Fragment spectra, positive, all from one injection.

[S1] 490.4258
strong (>30%): 89.060 119.086 [C9H11+] 133.086 136.112 [C9H14N+] 154.123 [C9H16NO+] 239.149 393.321
medium (5-30%): 91.054 [C7H7+] 93.070 [C7H9+] 95.086 [C7H11+] 121.101 [C9H13+] 137.096 [C9H13O+] 138.128 [C9H16N+] 177.112 226.180 [C13H24NO2+] 490.427 [precursor]
weak (<5%): 81.070 85.101 [C6H13+] 109.101 [C8H13+] 110.097 [C7H12N+] 151.097 195.123 282.279 400.360 402.373 [C27H48NO+ (C4H8O2 lost)] 418.367
Interpretation: Ion formula probably C31H56NO3+. Retention 12.8 min.

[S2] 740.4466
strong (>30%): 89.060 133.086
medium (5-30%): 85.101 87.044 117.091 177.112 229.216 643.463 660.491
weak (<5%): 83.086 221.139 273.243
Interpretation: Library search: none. Formula: undetermined. Neutral losses: SO3 to 660.491. Low-mass fragments fit 117.091 C6H13O2+, 89.060 C4H9O2+, 87.044 C4H7O2+, 85.101 C6H13+. Often a marker: 89.060 (polyethylene glycol unit); isomers are possible. Retention 12.1 min.

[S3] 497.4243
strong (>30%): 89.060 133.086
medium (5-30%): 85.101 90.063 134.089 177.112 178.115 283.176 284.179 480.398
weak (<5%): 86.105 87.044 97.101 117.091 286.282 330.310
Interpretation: Tentatively 3,6,9,12,15,18-Hexaoxadotriacontan-1-ol, CCCCCCCCCCCCCCOCCOCCOCCOCCOCCOCCO or a related isomer (C26H54O7, [M+NH4]+). Class: Organooxygen compounds. The selected precursor is its M+1 isotope peak. Retention 13.2 min.

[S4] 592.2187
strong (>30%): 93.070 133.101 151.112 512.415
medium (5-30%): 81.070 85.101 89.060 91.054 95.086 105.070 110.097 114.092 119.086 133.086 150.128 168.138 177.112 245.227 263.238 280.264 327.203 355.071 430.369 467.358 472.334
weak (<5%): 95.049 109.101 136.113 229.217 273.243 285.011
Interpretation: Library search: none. Ranked ion formulas (unconfirmed): C32H34NO10+ (score 0.46, explains 81%). Low-mass fragments fit 168.138 C10H18NO+, 151.112 C10H15O+, 150.128 C10H16N+, 119.086 C9H11+, 114.092 C6H12NO+, 110.097 C7H12N+, 105.070 C8H9+, 95.086 C7H11+, 93.070 C7H9+, 91.054 C7H7+, 89.060 C4H9O2+, 85.101 C6H13+, 81.070 C6H9+. Often a marker: 89.060 (polyethylene glycol unit); isomers are possible. Retention 11.8 min.

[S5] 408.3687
strong (>30%): 87.044 [C4H7O2+] 89.060 133.086 195.123 [C8H19O5+] 391.342 [C22H47O5+ (NH3 lost)]
medium (5-30%): 85.101 [C6H13+] 107.071 [C4H11O3+] 131.070 [C6H11O3+] 151.097 [C6H15O4+] 177.113 219.124 408.369 [precursor]
weak (<5%): 97.101 [C7H13+] 285.280 367.191
Interpretation: Tentatively 2-[2-[2-(2-tetradecoxyethoxy)ethoxy]ethoxy]ethanol, CCCCCCCCCCCCCCOCCOCCOCCOCCO or a related isomer (C22H46O5, [M+NH4]+). Class: Organooxygen compounds. Retention 13.0 min.
Chance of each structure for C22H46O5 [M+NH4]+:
0.60 2-[2-[2-(2-tetradecoxyethoxy)ethoxy]ethoxy]ethanol, CCCCCCCCCCCCCCOCCOCCOCCOCCO
0.40 something else

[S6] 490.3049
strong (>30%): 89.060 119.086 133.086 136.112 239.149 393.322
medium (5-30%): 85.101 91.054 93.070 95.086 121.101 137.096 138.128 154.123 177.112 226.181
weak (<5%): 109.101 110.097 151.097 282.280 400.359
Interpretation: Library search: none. Formula: undetermined. Low-mass fragments fit 154.123 C9H16NO+, 138.128 C9H16N+, 137.096 C9H13O+, 136.112 C9H14N+, 121.101 C9H13+, 119.086 C9H11+, 95.086 C7H11+, 93.070 C7H9+, 91.054 C7H7+, 89.060 C4H9O2+, 85.101 C6H13+. Often a marker: 89.060 (polyethylene glycol unit); isomers are possible. Retention 12.8 min.

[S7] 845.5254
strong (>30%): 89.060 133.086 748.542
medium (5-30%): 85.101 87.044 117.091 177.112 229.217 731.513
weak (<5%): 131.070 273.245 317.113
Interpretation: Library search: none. Formula: undetermined. Low-mass fragments fit 117.091 C6H13O2+, 89.060 C4H9O2+, 87.044 C4H7O2+, 85.101 C6H13+. Often a marker: 89.060 (polyethylene glycol unit); isomers are possible. Retention 12.1 min.

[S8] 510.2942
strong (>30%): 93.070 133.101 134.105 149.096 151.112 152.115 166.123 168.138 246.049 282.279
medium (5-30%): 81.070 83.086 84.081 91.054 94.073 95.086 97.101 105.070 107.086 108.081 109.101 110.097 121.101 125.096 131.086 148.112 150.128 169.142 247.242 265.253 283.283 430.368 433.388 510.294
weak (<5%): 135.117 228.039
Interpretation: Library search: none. Ranked ion formulas (unconfirmed): C27H41N3NaO5+ (score 0.08, explains 79%). Low-mass fragments fit 168.138 C10H18NO+, 166.123 C10H16NO+, 151.112 C10H15O+, 150.128 C10H16N+, 149.096 C10H13O+, 148.112 C10H14N+, 131.086 C10H11+, 125.096 C8H13O+, 121.101 C9H13+, 110.097 C7H12N+, 109.101 C8H13+, 108.081 C7H10N+, 107.086 C8H11+, 105.070 C8H9+, 97.101 C7H13+, 95.086 C7H11+, 93.070 C7H9+, 91.054 C7H7+, 84.081 C5H10N+, 83.086 C6H11+, 81.070 C6H9+. Often a marker: 84.081 (lysine or pipecolate immonium); isomers are possible. Retention 11.9 min.

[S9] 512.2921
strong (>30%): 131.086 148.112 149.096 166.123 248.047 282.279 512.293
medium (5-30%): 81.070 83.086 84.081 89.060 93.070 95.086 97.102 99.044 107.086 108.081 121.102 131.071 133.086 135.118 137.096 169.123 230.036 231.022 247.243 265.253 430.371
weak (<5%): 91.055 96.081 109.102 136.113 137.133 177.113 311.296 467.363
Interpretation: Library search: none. Formula: undetermined. Low-mass fragments fit 166.123 C10H16NO+, 149.096 C10H13O+, 148.112 C10H14N+, 137.096 C9H13O+, 131.086 C10H11+, 131.071 C6H11O3+, 121.102 C9H13+, 108.081 C7H10N+, 107.086 C8H11+, 99.044 C5H7O2+, 97.102 C7H13+, 95.086 C7H11+, 93.070 C7H9+, 89.060 C4H9O2+, 84.081 C5H10N+, 83.086 C6H11+, 81.070 C6H9+. Often a marker: 89.060 (polyethylene glycol unit), 84.081 (lysine or pipecolate immonium); isomers are possible. Retention 11.9 min.

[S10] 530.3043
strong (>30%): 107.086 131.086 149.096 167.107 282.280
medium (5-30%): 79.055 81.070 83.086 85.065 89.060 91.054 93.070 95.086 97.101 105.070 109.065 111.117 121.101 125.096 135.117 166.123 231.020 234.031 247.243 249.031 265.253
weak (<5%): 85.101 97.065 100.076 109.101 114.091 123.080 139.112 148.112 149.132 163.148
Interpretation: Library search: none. Formula: undetermined. Low-mass fragments fit 167.107 C10H15O2+, 166.123 C10H16NO+, 149.096 C10H13O+, 135.117 C10H15+, 131.086 C10H11+, 125.096 C8H13O+, 121.101 C9H13+, 111.117 C8H15+, 109.065 C7H9O+, 107.086 C8H11+, 105.070 C8H9+, 97.101 C7H13+, 95.086 C7H11+, 93.070 C7H9+, 91.054 C7H7+, 89.060 C4H9O2+, 85.065 C5H9O+, 83.086 C6H11+, 81.070 C6H9+, 79.055 C6H7+. Retention 12.0 min.

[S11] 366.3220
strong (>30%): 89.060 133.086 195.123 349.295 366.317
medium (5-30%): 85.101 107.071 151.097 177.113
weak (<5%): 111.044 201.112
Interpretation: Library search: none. Formula: undetermined. Neutral losses: NH3 to 349.295. Low-mass fragments fit 151.097 C6H15O4+, 107.071 C4H11O3+, 89.060 C4H9O2+, 85.101 C6H13+. Often a marker: 89.060 (polyethylene glycol unit); isomers are possible. Retention 12.7 min.

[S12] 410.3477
strong (>30%): 89.060 133.086 239.149 [C10H23O6+]
medium (5-30%): 85.101 [C6H13+] 177.112 393.321 [C21H45O6+ (NH3 lost)]
weak (<5%): 87.044 [C4H7O2+] 151.097 [C6H15O4+] 195.123 [C8H19O5+] 243.232
Interpretation: Tentatively 2-[2-[2-[2-(2-undecoxyethoxy)ethoxy]ethoxy]ethoxy]ethanol, CCCCCCCCCCCOCCOCCOCCOCCOCCO or a related isomer (C21H44O6, [M+NH4]+). Class: Organooxygen compounds. Retention 13.0 min.
Chance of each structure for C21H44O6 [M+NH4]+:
0.66 2-[2-[2-[2-(2-undecoxyethoxy)ethoxy]ethoxy]ethoxy]ethanol, CCCCCCCCCCCOCCOCCOCCOCCOCCO
0.05 CC(C)CCCCCCCCOCCOCCOCCOCCOCCO
0.29 something else

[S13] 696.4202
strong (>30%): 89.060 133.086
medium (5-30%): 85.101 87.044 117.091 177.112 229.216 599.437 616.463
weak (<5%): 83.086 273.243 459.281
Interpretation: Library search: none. Formula: undetermined. Neutral losses: SO3 to 616.463. Low-mass fragments fit 117.091 C6H13O2+, 89.060 C4H9O2+, 87.044 C4H7O2+, 85.101 C6H13+. Often a marker: 89.060 (polyethylene glycol unit); isomers are possible. Retention 12.1 min.

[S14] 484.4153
strong (>30%): 89.060 93.070 [C7H9+] 110.097 [C7H12N+] 145.101 [C11H13+] 161.133 [C12H17+] 187.148 [C14H19+] 222.186 [C14H24NO+]
medium (5-30%): 79.055 [C6H7+] 81.070 [C6H9+] 83.086 [C6H11+] 85.065 [C5H9O+] 85.101 [C6H13+] 91.054 [C7H7+] 95.086 [C7H11+] 97.065 [C6H9O+] 97.101 [C7H13+] 98.097 [C6H12N+] 105.070 [C8H9+] 107.086 [C8H11+] 109.101 [C8H13+] 119.086 [C9H11+] 121.101 [C9H13+] 123.117 [C9H15+] 131.086 [C10H11+] 133.086 133.101 137.096 [C9H13O+] 147.117 [C11H15+] 149.132 [C11H17+] 155.107 [C9H15O2+] 159.117 [C12H15+] 204.175 [C14H22N+] 205.159 [C14H21O+] 263.237 [C18H31O+] 467.366 484.414 [precursor]
Interpretation: Ion formula probably C32H54NO2+. Another ion of the same compound would help confirm this. Retention 12.0 min.

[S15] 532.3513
strong (>30%): 89.060 [C4H9O2+] 133.086 435.368 [C24H51O6+ (H3NO3S lost)]
medium (5-30%): 85.101 [C6H13+] 97.101 [C7H13+] 177.112 [C8H17O4+] 239.149 [C10H23O6+] 285.279 [C18H37O2+]
weak (<5%): 83.086 151.097 [C6H15O4+] 195.123 329.304
Interpretation: Tentatively CCCCCCCCCCCCCCOCCOCCOCCOCCOCCOS(=O)(=O)O or a related isomer (C24H50O9S, [M+NH4]+). Class: Organic sulfuric acids and derivatives. Retention 13.1 min.
Chance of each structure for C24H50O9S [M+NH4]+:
0.58 CCCCCCCCCCCCCCOCCOCCOCCOCCOCCOS(=O)(=O)O
0.42 something else

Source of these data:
Source given for the study: environmental samples
Acquired on: Q Exactive
Study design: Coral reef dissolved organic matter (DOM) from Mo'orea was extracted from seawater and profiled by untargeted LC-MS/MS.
Setting: coral reef, Mo'orea
Material: seawater DOM (PPL extract)
Method: Q Exactive LC-MS/MS, PPL extract
Project: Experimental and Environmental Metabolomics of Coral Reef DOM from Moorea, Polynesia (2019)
